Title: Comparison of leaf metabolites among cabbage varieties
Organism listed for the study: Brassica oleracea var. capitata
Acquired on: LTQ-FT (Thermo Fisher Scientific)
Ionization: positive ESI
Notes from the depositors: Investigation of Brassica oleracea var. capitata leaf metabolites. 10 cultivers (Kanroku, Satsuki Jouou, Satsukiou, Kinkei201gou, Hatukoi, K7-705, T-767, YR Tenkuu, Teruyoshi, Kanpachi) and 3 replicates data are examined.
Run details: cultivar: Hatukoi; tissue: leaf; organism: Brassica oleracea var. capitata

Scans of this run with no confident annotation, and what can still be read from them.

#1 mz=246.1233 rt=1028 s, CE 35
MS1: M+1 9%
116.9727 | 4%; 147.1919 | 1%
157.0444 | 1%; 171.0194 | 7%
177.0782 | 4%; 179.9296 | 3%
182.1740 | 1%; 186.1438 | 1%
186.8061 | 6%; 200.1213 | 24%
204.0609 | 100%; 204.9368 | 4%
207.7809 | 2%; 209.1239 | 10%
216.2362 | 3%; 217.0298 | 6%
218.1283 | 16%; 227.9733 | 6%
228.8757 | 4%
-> Best ion formula, uncertain: C13H16N3O2+. A better scan would help confirm this. Much of the strong signal is not assigned to this ion.

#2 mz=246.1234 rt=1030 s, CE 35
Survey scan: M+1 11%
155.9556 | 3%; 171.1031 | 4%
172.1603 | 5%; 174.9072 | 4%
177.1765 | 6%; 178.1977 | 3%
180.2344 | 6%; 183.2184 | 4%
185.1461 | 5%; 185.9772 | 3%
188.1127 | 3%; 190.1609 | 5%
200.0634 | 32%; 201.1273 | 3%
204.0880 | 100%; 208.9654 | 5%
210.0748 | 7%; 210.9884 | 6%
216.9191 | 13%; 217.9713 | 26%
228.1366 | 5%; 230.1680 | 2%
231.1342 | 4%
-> [M+H]+ of C13H15N3O2; best candidate, uncertain: 4-Acetamidoantipyrine, CC(=O)Nc1c(C)n(C)n(-c2ccccc2)c1=O. A better scan would help confirm this. Confidence 0.57.
Chance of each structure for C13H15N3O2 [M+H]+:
  4-Acetamidoantipyrine, CC(=O)Nc1c(C)n(C)n(-c2ccccc2)c1=O 57%
  CC(=O)Nc1ccc(C2=NNC(=O)CC2C)cc1 8%
  something else 35%

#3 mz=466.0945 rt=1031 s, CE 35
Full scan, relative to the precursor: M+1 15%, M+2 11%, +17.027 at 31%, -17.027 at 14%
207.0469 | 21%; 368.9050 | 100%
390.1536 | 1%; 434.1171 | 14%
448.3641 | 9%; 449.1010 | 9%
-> Reads as inorganic or metal-containing ion. A better scan would help confirm this. Confidence 0.78.

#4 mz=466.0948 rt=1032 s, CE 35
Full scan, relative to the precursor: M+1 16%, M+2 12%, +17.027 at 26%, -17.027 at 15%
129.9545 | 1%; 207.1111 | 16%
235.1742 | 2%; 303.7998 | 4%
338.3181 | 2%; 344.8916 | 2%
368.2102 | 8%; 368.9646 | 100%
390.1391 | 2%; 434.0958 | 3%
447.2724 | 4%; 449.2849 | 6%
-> Reads as inorganic or metal-containing ion. A better scan would help confirm this. Confidence 0.78.

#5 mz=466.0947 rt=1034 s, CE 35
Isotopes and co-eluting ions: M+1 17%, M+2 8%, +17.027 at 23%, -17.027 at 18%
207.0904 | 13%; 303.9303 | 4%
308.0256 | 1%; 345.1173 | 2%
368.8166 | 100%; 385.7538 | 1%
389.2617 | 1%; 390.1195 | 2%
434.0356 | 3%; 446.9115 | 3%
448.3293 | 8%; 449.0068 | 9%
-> Reads as inorganic or metal-containing ion. A better scan would help confirm this. Confidence 0.77.

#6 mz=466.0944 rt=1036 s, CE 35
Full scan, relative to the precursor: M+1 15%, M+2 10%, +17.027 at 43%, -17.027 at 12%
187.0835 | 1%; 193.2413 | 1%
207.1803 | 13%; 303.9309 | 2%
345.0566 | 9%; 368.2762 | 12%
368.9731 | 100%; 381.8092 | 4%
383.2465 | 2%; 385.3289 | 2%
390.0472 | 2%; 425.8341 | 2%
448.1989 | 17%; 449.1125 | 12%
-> Reads as inorganic or metal-containing ion. A better scan would help confirm this. Confidence 0.78.

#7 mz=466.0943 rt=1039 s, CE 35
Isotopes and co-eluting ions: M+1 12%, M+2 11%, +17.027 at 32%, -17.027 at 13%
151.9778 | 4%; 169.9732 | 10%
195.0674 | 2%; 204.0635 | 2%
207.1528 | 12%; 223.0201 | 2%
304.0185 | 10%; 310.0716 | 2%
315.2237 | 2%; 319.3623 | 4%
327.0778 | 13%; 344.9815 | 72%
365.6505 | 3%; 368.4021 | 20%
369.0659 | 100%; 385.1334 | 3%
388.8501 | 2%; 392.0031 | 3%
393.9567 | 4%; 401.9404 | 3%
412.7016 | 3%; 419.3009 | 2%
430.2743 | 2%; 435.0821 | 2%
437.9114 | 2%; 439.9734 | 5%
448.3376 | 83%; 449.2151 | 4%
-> Reads as inorganic or metal-containing ion. A better scan would help confirm this. Confidence 0.78.

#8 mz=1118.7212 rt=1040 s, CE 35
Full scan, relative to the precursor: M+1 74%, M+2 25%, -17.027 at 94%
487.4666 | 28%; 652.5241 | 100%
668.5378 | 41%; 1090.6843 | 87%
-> Best ion formula, uncertain: C60H96N9O11+. Another ion of the same compound would help confirm this. Confidence 0.75.
Assigned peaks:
  1090.6843 C58H92N9O11+

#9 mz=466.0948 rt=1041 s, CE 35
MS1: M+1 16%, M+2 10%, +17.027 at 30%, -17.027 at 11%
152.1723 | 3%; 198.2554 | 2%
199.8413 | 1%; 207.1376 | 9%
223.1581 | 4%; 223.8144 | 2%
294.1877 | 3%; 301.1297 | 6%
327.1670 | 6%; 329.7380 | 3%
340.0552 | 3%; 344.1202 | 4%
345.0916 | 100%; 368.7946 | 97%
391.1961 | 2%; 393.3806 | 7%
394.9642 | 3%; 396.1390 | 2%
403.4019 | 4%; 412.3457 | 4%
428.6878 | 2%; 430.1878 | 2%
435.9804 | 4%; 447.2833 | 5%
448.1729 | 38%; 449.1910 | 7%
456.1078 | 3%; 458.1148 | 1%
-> Reads as inorganic or metal-containing ion. A better scan would help confirm this. Confidence 0.75.

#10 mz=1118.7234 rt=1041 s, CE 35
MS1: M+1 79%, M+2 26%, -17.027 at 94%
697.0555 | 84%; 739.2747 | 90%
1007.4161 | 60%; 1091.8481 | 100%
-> Best ion formula, uncertain: C60H96N9O11+. Another ion of the same compound would help confirm this. Much of the strong signal is not assigned to this ion.

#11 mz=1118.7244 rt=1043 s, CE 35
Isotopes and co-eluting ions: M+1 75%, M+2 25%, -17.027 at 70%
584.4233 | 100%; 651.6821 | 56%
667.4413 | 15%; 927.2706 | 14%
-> Best ion formula, uncertain: C60H96N9O11+. Another ion of the same compound would help confirm this. Much of the strong signal is not assigned to this ion.

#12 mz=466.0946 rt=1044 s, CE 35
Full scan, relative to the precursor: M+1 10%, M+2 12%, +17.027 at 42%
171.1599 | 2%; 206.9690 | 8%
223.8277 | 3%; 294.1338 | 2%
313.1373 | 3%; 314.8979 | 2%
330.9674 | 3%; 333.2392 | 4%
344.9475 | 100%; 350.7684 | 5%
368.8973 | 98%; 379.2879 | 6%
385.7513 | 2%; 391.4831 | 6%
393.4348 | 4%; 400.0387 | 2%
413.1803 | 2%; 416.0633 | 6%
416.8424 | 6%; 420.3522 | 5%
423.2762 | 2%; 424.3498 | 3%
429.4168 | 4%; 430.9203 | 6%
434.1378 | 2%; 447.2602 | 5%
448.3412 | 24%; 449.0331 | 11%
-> Reads as inorganic or metal-containing ion. A better scan would help confirm this. Confidence 0.78.

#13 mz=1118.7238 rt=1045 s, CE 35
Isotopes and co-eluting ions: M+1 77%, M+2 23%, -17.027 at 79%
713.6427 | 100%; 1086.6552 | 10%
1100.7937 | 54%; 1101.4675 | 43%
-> Best ion formula, uncertain: C60H96N9O11+. Another ion of the same compound would help confirm this. Much of the strong signal is not assigned to this ion.

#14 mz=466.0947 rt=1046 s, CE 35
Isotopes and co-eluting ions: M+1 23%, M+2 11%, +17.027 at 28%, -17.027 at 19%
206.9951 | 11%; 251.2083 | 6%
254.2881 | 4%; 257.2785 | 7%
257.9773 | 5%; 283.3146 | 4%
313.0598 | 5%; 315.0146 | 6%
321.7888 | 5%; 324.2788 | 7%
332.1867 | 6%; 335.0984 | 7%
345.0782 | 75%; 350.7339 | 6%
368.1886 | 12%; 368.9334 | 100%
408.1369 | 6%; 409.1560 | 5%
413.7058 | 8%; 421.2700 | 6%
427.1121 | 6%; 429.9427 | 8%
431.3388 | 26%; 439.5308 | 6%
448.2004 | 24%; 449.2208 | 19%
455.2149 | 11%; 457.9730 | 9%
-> Reads as inorganic or metal-containing ion. A better scan would help confirm this. Confidence 0.78.

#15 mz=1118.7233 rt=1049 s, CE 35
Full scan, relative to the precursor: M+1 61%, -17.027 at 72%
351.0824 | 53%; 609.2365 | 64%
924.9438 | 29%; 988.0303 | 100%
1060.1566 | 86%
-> Best ion formula, uncertain: C60H96N9O11+. Another ion of the same compound would help confirm this. Much of the strong signal is not assigned to this ion.

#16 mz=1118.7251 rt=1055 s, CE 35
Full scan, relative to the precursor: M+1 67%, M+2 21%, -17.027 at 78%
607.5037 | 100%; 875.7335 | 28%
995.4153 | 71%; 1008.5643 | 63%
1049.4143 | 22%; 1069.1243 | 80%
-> Best ion formula, uncertain: C60H96N9O11+. Another ion of the same compound would help confirm this. Much of the strong signal is not assigned to this ion.

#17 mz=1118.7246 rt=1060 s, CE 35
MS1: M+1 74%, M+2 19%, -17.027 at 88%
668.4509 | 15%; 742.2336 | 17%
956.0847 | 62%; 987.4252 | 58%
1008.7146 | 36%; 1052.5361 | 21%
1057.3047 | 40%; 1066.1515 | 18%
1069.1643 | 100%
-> Best ion formula, uncertain: C60H96N9O11+. Another ion of the same compound would help confirm this. Much of the strong signal is not assigned to this ion.

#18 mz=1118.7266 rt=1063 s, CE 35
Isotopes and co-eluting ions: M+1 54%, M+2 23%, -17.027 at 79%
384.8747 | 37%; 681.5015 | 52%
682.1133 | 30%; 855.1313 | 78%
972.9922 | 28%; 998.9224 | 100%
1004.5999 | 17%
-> Best ion formula, uncertain: C60H96N9O11+. Another ion of the same compound would help confirm this. Much of the strong signal is not assigned to this ion.

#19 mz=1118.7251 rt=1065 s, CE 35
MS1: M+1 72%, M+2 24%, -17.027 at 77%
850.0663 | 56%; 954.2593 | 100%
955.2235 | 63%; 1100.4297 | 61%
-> Best ion formula, uncertain: C60H96N9O11+. Another ion of the same compound would help confirm this. Much of the strong signal is not assigned to this ion.
